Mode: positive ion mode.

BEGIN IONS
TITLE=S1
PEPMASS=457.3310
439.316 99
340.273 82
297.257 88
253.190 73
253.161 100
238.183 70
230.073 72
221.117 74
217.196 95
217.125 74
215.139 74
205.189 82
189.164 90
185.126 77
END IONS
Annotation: Best ion formula, uncertain: C29H45O4+. RT = 7.8 min

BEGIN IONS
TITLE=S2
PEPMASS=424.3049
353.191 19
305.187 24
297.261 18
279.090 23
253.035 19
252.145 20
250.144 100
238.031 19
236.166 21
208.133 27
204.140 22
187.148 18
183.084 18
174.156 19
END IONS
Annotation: Best ion formula, uncertain: C24H42NO5+. Much of the strong signal is not assigned to this ion. RT = 7.6 min

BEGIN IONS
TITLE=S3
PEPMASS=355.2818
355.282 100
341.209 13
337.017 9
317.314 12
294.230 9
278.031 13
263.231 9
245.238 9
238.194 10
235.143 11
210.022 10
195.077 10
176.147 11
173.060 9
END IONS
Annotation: Best ion formula, uncertain: C21H39O4+. A better scan would help confirm this. RT = 7.6 min

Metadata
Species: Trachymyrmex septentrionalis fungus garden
Acquired on: maXis
Study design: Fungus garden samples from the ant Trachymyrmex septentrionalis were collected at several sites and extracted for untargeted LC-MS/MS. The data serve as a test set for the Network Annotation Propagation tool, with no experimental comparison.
Sample: extract: dichloromethane/methanol; material: fungus garden; method: C18 reversed phase, ESI, maXis Q-TOF
Study: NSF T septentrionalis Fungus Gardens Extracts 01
